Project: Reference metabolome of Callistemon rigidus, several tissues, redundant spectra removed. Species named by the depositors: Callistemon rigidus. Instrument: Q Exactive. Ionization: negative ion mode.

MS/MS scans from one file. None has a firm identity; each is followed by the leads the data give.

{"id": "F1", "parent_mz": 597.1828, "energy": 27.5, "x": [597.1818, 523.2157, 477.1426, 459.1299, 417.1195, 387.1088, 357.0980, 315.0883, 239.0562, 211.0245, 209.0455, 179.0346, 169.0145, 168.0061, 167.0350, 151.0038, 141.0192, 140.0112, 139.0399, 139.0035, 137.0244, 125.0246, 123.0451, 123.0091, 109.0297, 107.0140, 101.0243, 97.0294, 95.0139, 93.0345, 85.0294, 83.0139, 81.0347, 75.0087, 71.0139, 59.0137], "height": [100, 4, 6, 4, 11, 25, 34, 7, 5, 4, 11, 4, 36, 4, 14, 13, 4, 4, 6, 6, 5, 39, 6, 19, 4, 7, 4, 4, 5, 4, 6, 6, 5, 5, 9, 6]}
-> [M-H]- of C27H34O15; probably Phloretin + C-Hex, C-Hex, O=C(CCc1ccc(O)cc1)c1c(O)c(C2OC(CO)C(O)C(O)C2O)c(O)c(C2OC(CO)C(O)C(O)C2O)c1O or a near isomer.
Structure candidates for C27H34O15 [M-H]-, most likely first: Phloretin + C-Hex, C-Hex, O=C(CCc1ccc(O)cc1)c1c(O)c(C2OC(CO)C(O)C(O)C2O)c(O)c(C2OC(CO)C(O)C(O)C2O)c1O, p=20%; other, p=80%
Fragment ions: 597.1818: precursor; 477.1426: C23H25O11- (C4H8O4 lost); 459.1299: C23H23O10- (C4H10O5 lost); 417.1195: C21H21O9- (C6H12O6 lost); 387.1088: C20H19O8-; 357.0980: C19H17O7-; 315.0883: C17H15O6-; 239.0562: C11H11O6-; 211.0245: C9H7O6-; 209.0455: C10H9O5-; 179.0346: C9H7O4-; 169.0145: C7H5O5-; 168.0061: C7H4O5-•; 167.0350: C8H7O4-; 141.0192: C6H5O4-; 140.0112: C6H4O4-•; 139.0399: C7H7O3-; 137.0244: C7H5O3-; 125.0246: C6H5O3-; 123.0451: C7H7O2-; 109.0297: C6H5O2-; 101.0243: C4H5O3-; 97.0294: C5H5O2-; 95.0139: C5H3O2-; 93.0345: C6H5O-; 85.0294: C4H5O2-; 83.0139: C4H3O2-; 81.0347: C5H5O-; 75.0087: C2H3O3-; 71.0139: C3H3O2-; 59.0137: C2H3O2-

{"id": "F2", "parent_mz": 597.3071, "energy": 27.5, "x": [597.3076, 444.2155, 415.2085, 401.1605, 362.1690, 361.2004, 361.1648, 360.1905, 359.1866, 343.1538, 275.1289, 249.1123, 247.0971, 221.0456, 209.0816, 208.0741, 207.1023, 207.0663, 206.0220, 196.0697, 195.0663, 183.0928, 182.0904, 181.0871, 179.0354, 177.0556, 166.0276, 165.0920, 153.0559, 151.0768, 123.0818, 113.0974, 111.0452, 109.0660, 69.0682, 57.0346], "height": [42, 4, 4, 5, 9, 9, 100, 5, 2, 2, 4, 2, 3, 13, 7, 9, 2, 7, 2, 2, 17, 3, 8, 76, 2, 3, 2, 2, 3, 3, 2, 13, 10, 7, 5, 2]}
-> Best ion formula, uncertain: C34H45O9-.
Structure candidates for C34H46O9 [M-H]-, most likely first: C=C(CCC=C(C)C)C(O)Cc1c(O)c(CC2=C(O)C(C)(C)C(=O)C(C(=O)C(C)CC)=C2O)c(O)c(C(=O)C(C)C)c1O, p=14%; other, p=86%
Fragment ions: 597.3076: precursor; 401.1605: C22H25O7- (C12H20O2 lost); 361.1648: C20H25O6-; 275.1289: C16H19O4-; 221.0456: C11H9O5-; 209.0816: C11H13O4-; 207.0663: C11H11O4-; 195.0663: C10H11O4-; 181.0871: C10H13O3-; 113.0974: C7H13O-; 111.0452: C6H7O2-; 109.0660: C7H9O-

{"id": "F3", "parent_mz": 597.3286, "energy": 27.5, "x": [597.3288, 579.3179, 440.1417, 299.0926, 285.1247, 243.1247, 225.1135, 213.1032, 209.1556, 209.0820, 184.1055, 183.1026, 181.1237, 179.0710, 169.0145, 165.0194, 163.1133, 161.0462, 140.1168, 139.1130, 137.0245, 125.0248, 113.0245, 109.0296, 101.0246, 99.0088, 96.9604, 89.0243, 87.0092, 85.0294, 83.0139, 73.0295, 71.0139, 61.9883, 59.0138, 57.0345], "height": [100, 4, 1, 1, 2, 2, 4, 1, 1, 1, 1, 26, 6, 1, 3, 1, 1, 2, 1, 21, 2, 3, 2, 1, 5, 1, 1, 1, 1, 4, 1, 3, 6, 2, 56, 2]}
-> Ranked ion formulas (unconfirmed): C31H49O11- (score 0.81, explains 94%); C32H45N4O7- (score 0.18, explains 100%). Top candidate: [M-H]- of C31H50O11. Assuming C31H49O11-: main product ions: 579.3179 C31H47O10-, 243.1247 C12H19O5-, 225.1135 C12H17O4-, 183.1026 C10H15O3-, 181.1237 C11H17O2-, 169.0145 C7H5O5-, 139.1130 C9H15O-, 125.0248 C6H5O3-, 113.0245 C5H5O3-, 101.0246 C4H5O3-, 85.0294 C4H5O2-, 73.0295 C3H5O2-, 71.0139 C3H3O2-, 59.0138 C2H3O2-. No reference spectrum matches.

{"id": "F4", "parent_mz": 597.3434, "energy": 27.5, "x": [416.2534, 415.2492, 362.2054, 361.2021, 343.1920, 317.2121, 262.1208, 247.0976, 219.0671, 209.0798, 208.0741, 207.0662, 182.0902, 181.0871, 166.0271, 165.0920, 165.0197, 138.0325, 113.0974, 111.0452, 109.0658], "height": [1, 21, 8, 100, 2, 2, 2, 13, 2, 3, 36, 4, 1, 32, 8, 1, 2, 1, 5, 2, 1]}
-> Ranked ion formulas (unconfirmed): C35H49O8- (score 0.90, explains 89%). Top candidate: [M-H]- of C35H50O8. Assuming C35H49O8-: fragments: 415.2492 C25H35O5-, 361.2021 C21H29O5-, 247.0976 C14H15O4-, 207.0662 C11H11O4-, 181.0871 C10H13O3-, 113.0974 C7H13O-. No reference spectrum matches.

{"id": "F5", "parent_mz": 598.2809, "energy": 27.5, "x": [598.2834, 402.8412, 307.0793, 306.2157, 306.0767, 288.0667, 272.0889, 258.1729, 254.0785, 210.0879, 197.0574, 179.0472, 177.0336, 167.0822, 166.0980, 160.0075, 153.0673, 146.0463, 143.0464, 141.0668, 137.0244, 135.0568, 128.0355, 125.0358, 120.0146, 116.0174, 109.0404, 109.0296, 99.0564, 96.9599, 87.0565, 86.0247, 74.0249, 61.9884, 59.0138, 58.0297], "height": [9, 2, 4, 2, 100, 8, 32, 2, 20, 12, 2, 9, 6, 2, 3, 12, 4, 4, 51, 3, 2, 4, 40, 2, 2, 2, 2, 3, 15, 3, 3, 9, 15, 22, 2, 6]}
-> Best ion formula, uncertain: C28H44N3O9S-. Class: Carboxylic acids and derivatives.
Fragment ions: 598.2834: precursor; 272.0889: C10H14N3O6-; 254.0785: C10H12N3O5-; 210.0879: C9H12N3O3-; 179.0472: C8H7N2O3-; 177.0336: C5H9N2O3S-; 160.0075: C5H6NO3S-; 153.0673: C7H9N2O2-; 143.0464: C5H7N2O3-; 128.0355: C5H6NO3-; 99.0564: C4H7N2O-; 86.0247: C3H4NO2-; 74.0249: C2H4NO2-; 58.0297: C2H4NO-

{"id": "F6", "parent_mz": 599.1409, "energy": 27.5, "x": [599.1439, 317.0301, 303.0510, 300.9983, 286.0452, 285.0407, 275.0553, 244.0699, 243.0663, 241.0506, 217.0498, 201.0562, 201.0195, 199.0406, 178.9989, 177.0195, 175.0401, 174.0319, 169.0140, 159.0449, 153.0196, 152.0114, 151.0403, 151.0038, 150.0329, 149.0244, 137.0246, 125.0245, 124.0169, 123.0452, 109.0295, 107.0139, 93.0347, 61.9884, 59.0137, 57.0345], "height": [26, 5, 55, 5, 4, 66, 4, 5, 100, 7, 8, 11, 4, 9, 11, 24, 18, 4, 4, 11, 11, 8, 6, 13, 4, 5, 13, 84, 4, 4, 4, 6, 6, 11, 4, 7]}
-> Best ion formula, uncertain: C29H27O14-.
Fragment ions: 599.1439: precursor; 317.0301: C15H9O8-; 303.0510: C15H11O7-; 285.0407: C15H9O6-; 243.0663: C14H11O4-; 241.0506: C14H9O4-; 201.0562: C12H9O3-; 199.0406: C12H7O3-; 177.0195: C9H5O4-; 175.0401: C10H7O3-; 159.0449: C10H7O2-; 153.0196: C7H5O4-; 151.0403: C8H7O3-; 149.0244: C8H5O3-; 137.0246: C7H5O3-; 125.0245: C6H5O3-; 123.0452: C7H7O2-; 109.0295: C6H5O2-; 93.0347: C6H5O-; 57.0345: C3H5O-

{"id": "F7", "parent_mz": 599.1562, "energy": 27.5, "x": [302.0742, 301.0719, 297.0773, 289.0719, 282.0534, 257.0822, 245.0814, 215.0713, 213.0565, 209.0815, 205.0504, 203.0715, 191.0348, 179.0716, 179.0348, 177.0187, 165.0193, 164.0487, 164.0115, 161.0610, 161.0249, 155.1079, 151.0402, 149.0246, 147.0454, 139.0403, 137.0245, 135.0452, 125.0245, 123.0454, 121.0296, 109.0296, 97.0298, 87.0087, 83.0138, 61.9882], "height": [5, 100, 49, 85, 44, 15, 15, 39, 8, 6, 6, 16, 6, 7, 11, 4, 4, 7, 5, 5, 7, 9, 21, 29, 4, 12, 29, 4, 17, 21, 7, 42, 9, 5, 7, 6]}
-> Best ion formula, uncertain: C33H27O11-.
Fragment ions: 301.0719: C16H13O6-; 297.0773: C17H13O5-; 289.0719: C15H13O6-; 282.0534: C16H10O5-•; 257.0822: C15H13O4-; 245.0814: C14H13O4-; 215.0713: C13H11O3-; 213.0565: C13H9O3-; 209.0815: C11H13O4-; 205.0504: C11H9O4-; 203.0715: C12H11O3-; 191.0348: C10H7O4-; 179.0716: C10H11O3-; 179.0348: C9H7O4-; 177.0187: C9H5O4-; 165.0193: C8H5O4-; 161.0610: C10H9O2-; 161.0249: C9H5O3-; 155.1079: C9H15O2-; 151.0402: C8H7O3-; 149.0246: C8H5O3-; 147.0454: C9H7O2-; 139.0403: C7H7O3-; 137.0245: C7H5O3-; 135.0452: C8H7O2-; 125.0245: C6H5O3-; 123.0454: C7H7O2-; 121.0296: C7H5O2-; 109.0296: C6H5O2-; 97.0298: C5H5O2-; 87.0087: C3H3O3-; 83.0138: C4H3O2-

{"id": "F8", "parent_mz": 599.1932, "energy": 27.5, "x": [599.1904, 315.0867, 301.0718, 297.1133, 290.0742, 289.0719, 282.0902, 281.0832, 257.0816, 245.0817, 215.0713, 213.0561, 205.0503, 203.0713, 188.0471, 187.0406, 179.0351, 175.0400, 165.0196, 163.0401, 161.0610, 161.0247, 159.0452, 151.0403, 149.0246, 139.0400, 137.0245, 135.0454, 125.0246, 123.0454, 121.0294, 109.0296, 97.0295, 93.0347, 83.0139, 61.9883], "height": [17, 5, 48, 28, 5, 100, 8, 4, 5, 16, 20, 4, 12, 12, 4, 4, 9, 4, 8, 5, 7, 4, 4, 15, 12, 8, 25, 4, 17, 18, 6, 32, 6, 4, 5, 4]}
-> Best ion formula, uncertain: C34H31O10-.
Fragment ions: 599.1904: precursor; 315.0867: C17H15O6-; 301.0718: C16H13O6-; 297.1133: C18H17O4-; 289.0719: C15H13O6-; 257.0816: C15H13O4-; 245.0817: C14H13O4-; 215.0713: C13H11O3-; 205.0503: C11H9O4-; 203.0713: C12H11O3-; 187.0406: C11H7O3-; 179.0351: C9H7O4-; 165.0196: C8H5O4-; 163.0401: C9H7O3-; 161.0610: C10H9O2-; 161.0247: C9H5O3-; 151.0403: C8H7O3-; 149.0246: C8H5O3-; 139.0400: C7H7O3-; 137.0245: C7H5O3-; 135.0454: C8H7O2-; 125.0246: C6H5O3-; 123.0454: C7H7O2-; 121.0294: C7H5O2-; 109.0296: C6H5O2-; 97.0295: C5H5O2-; 83.0139: C4H3O2-

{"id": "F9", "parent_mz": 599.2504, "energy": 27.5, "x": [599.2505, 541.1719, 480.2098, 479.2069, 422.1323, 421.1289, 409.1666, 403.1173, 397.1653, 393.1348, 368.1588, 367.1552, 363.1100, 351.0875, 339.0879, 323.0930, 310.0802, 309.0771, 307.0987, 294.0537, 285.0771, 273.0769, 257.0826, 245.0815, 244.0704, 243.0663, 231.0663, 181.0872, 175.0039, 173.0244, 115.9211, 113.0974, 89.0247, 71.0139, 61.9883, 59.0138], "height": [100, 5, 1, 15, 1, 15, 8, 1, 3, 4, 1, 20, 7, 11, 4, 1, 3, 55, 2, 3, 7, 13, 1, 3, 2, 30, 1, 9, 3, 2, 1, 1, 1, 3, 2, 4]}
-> Best ion formula, uncertain: C32H39O11-.
Fragment ions: 599.2505: precursor; 541.1719: C28H29O11- (C4H10 lost); 479.2069: C28H31O7- (C4H8O4 lost); 421.1289: C24H21O7- (C8H18O4 lost); 409.1666: C24H25O6- (C8H14O5 lost); 397.1653: C23H25O6-; 393.1348: C23H21O6-; 367.1552: C22H23O5-; 363.1100: C18H19O8-; 351.0875: C20H15O6-; 339.0879: C19H15O6-; 309.0771: C18H13O5-; 285.0771: C16H13O5-; 273.0769: C15H13O5-; 245.0815: C14H13O4-; 243.0663: C14H11O4-; 181.0872: C10H13O3-; 71.0139: C3H3O2-; 59.0138: C2H3O2-

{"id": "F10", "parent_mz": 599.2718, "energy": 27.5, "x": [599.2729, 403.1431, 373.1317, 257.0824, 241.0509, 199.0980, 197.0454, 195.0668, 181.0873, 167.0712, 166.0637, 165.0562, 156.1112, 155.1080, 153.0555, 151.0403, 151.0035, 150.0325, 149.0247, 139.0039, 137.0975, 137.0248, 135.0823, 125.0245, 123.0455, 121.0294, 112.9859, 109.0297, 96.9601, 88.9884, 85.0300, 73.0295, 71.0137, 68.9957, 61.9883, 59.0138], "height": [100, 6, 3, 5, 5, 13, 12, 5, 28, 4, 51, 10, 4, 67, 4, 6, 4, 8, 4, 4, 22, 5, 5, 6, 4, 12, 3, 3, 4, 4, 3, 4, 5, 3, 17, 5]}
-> Ranked ion formulas (unconfirmed): C29H43O13- (score 0.89, explains 91%). Assuming C29H43O13-: fragments: 257.0824 C15H13O4-, 241.0509 C14H9O4-, 199.0980 C10H15O4-, 197.0454 C9H9O5-, 195.0668 C10H11O4-, 181.0873 C10H13O3-, 167.0712 C9H11O3-, 165.0562 C9H9O3-, 155.1080 C9H15O2-, 153.0555 C8H9O3-, 151.0403 C8H7O3-, 149.0247 C8H5O3-, 137.0975 C9H13O-, 137.0248 C7H5O3-, 135.0823 C9H11O-, 125.0245 C6H5O3-, 123.0455 C7H7O2-, 121.0294 C7H5O2-, 109.0297 C6H5O2-, 88.9884 C2HO4-, 85.0300 C4H5O2-, 73.0295 C3H5O2-, 71.0137 C3H3O2-, 59.0138 C2H3O2-. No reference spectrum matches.

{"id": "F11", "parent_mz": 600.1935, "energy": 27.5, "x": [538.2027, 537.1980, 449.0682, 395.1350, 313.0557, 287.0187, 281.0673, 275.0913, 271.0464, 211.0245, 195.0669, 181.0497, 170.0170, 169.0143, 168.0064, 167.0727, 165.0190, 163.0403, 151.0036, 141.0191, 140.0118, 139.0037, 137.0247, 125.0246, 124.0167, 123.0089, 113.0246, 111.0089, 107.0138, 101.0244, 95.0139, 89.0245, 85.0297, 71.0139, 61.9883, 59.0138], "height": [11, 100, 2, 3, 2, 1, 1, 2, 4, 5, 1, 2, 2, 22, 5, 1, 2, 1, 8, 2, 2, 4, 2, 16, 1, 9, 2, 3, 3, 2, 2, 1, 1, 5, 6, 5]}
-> Best ion formula, uncertain: C26H34NO15-.

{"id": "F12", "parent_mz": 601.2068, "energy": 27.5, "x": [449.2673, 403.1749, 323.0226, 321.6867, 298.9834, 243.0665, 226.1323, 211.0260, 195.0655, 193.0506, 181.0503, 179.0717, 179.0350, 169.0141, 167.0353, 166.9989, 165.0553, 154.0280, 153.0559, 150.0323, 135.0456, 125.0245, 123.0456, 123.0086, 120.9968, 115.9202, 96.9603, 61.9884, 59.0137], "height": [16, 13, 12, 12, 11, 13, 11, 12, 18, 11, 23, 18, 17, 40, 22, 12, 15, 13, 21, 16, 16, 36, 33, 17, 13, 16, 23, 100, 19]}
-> Fragments with one fitting formula: 153.0559 C8H9O3-, 125.0245 C6H5O3-, 123.0456 C7H7O2-, 59.0137 C2H3O2-. No confident formula. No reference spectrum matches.

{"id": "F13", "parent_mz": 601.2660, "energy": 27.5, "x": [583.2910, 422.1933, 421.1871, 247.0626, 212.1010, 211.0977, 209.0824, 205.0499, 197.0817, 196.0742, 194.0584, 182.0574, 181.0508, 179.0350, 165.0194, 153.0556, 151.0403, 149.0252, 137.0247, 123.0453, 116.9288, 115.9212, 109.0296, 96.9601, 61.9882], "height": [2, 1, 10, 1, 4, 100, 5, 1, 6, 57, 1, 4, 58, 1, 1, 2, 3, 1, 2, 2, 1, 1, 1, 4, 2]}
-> No confident formula. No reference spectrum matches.

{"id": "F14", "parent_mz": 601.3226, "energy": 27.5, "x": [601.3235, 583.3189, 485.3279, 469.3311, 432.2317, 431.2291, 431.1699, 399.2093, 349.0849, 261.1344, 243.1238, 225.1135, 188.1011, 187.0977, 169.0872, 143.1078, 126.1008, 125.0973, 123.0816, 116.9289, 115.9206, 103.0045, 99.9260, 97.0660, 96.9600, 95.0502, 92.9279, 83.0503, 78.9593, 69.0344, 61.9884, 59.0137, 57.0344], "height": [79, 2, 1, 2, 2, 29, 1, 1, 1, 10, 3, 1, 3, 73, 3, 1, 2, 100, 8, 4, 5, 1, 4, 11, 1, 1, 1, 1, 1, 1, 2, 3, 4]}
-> Best ion formula, uncertain: C30H49O12-.
Fragment ions: 601.3235: precursor; 431.2291: C21H35O9- (C9H14O3 lost); 261.1344: C12H21O6-; 187.0977: C9H15O4-; 125.0973: C8H13O-; 123.0816: C8H11O-; 97.0660: C6H9O-

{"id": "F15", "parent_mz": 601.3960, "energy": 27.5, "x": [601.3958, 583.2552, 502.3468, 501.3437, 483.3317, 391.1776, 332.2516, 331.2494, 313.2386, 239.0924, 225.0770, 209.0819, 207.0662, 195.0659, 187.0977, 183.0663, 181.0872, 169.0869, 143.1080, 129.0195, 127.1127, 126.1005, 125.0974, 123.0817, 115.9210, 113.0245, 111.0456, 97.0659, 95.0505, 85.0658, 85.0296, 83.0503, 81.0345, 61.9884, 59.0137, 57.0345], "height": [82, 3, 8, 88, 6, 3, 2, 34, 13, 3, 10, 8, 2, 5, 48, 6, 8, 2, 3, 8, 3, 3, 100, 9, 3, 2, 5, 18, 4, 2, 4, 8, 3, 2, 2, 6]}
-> Best ion formula, uncertain: C32H57O10-.
Fragment ions: 601.3958: precursor; 501.3437: C27H49O8- (C5H8O2 lost); 483.3317: C27H47O7- (C5H10O3 lost); 331.2494: C18H35O5-; 313.2386: C18H33O4-; 225.0770: C11H13O5-; 209.0819: C11H13O4-; 195.0659: C10H11O4-; 187.0977: C9H15O4-; 183.0663: C9H11O4-; 181.0872: C10H13O3-; 129.0195: C5H5O4-; 125.0974: C8H13O-; 123.0817: C8H11O-; 111.0456: C6H7O2-; 97.0659: C6H9O-; 85.0296: C4H5O2-; 83.0503: C5H7O-; 57.0345: C3H5O-
